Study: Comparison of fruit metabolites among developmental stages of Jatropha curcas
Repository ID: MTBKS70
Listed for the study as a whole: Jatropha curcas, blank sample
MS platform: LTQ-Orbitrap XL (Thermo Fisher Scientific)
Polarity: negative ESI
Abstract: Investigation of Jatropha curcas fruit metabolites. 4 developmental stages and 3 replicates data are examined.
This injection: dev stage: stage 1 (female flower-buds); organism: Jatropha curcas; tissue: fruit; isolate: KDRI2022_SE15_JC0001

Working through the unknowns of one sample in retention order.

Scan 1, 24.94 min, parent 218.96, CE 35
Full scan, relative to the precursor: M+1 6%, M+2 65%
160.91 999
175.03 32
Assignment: Ion formula C8H5Cl2O3-; adduct and structure open. A better scan would help confirm this.

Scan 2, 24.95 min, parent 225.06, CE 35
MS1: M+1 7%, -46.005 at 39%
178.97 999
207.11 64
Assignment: Tentative composition C7H13O8-. A better scan would help confirm this.

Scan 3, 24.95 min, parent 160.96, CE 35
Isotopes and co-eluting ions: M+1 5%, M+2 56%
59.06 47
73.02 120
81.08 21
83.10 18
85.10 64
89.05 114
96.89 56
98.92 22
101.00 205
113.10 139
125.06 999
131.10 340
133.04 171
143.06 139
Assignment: Ion formula C6H3Cl2O-; adduct and structure open. Possibly formed in the source.

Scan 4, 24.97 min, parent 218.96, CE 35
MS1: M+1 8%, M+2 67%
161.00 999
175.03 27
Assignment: Tentative composition C8H5Cl2O3-. A better scan would help confirm this.

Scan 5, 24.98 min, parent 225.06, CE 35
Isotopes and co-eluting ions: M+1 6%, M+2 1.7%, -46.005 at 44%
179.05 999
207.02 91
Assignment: Tentative composition C7H13O8-. A better scan would help confirm this.

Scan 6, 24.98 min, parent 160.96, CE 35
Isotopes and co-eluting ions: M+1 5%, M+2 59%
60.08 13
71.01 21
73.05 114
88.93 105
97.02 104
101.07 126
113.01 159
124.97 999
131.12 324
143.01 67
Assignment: Tentative composition C6H3Cl2O-. Possibly formed in the source.

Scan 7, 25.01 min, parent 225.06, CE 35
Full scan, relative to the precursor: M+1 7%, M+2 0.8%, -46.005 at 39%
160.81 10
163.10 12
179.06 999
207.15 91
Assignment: Tentative composition C7H13O8-. (p = 0.89)

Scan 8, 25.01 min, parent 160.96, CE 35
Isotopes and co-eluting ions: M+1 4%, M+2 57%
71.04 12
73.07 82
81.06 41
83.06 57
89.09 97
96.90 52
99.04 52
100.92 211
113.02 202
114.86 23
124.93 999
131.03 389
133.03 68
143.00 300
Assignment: Tentative composition C6H3Cl2O-. Possibly formed in the source.

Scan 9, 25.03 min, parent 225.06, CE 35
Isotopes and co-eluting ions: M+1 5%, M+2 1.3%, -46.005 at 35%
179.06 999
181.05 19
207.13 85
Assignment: Tentative composition C7H13O8-. A better scan would help confirm this.

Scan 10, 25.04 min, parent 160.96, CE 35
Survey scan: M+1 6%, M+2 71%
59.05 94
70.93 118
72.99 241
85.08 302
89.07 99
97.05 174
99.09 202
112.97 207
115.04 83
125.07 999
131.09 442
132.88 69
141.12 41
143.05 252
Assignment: Tentative composition C6H3Cl2O-. Possibly formed in the source.

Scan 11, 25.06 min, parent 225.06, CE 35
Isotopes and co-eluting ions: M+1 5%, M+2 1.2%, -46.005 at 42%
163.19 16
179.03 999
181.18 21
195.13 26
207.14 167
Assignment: Tentative composition C7H13O8-. A better scan would help confirm this.

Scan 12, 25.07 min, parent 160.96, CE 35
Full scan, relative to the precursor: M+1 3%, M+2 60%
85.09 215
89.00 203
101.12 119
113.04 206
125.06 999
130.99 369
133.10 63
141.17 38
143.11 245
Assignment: Tentative composition C6H3Cl2O-. A better scan would help confirm this.

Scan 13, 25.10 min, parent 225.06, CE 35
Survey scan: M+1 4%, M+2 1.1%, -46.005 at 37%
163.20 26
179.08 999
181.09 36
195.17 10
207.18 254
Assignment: Tentative composition C7H13O8-.

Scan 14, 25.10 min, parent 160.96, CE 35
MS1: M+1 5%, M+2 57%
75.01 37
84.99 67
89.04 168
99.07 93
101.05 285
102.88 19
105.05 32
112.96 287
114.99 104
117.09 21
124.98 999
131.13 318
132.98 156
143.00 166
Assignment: Tentative composition C6H3Cl2O-. A better scan would help confirm this.

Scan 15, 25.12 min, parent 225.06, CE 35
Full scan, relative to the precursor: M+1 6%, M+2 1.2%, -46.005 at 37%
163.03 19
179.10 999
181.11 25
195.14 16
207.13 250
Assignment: Tentative composition C7H13O8-. A better scan would help confirm this.

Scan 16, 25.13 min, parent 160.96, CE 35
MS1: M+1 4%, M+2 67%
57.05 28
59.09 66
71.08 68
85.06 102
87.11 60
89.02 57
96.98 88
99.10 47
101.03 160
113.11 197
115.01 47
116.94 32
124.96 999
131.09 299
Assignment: Tentative composition C6H3Cl2O-. A better scan would help confirm this.

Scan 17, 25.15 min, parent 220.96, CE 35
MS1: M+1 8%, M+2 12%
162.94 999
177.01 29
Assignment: Tentatively 2,4-Dichlorophenoxyacetic acid, O=C(O)COc1ccc(Cl)cc1Cl (C8H6Cl2O3, [M-H]-). Likely class: Benzene and substituted derivatives. What was isolated is the M+2 isotope of that ion. (p = 0.62)

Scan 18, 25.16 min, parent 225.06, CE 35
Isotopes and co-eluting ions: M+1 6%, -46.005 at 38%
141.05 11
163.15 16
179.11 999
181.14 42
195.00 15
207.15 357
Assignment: Tentative composition C7H13O8-. A better scan would help confirm this.

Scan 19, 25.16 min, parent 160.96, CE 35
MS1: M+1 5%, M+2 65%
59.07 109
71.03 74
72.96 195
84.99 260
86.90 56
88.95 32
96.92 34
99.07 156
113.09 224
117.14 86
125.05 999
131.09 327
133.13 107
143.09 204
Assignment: Tentative composition C6H3Cl2O-. A better scan would help confirm this.

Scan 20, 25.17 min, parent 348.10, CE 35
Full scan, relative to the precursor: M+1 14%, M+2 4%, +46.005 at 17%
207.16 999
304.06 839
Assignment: Tentative composition C16H18N3O4S-. A better scan would help confirm this.

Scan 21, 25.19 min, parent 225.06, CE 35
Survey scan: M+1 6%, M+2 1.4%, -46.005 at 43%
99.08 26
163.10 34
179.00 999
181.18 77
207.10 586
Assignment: Tentative composition C7H13O8-. A better scan would help confirm this.

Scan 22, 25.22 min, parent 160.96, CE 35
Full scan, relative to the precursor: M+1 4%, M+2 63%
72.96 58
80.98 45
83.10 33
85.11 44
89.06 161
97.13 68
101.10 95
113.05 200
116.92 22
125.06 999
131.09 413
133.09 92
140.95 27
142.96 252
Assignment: Tentative composition C6H3Cl2O-. A better scan would help confirm this.

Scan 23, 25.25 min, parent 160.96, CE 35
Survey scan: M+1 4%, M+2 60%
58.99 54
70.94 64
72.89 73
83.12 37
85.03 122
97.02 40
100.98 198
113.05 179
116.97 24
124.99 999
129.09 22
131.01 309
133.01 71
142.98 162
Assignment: Tentative composition C6H3Cl2O-. A better scan would help confirm this.

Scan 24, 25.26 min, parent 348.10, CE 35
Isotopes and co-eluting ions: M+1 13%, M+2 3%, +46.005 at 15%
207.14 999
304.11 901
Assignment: Tentative composition C16H18N3O4S-. A better scan would help confirm this.

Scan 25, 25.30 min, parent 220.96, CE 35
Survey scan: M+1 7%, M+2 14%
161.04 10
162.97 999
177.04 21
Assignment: Ion formula C8H5Cl2O3-; adduct and structure open. What was isolated is the M+2 isotope of that ion.

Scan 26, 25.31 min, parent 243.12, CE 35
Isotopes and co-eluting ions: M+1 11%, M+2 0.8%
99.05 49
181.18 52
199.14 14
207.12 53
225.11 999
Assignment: Likely formula C12H20O5 ([M-H]-, ion C12H19O5-). (p = 0.71).
Ranked candidates for C12H20O5 [M-H]-: 11-hydroxy-4,5-dioxododecanoic acid, CC(O)CCCCCC(=O)C(=O)CCC(=O)O 0.09; 6-Oxododecanedioic acid, O=C(O)CCCCCC(=O)CCCCC(=O)O 0.07; other 0.84

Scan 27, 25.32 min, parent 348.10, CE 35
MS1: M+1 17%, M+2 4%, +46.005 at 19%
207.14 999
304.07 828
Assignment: Tentative composition C16H18N3O4S-. A better scan would help confirm this.

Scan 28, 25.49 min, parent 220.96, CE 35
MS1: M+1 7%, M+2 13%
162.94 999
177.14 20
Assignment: Tentative composition C8H5Cl2O3-. What was isolated is the M+2 isotope of that ion.

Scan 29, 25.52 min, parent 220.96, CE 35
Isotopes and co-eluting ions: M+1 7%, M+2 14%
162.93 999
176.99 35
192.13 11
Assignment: Ion formula C8H5Cl2O3-; adduct and structure open. What was isolated is the M+2 isotope of that ion.
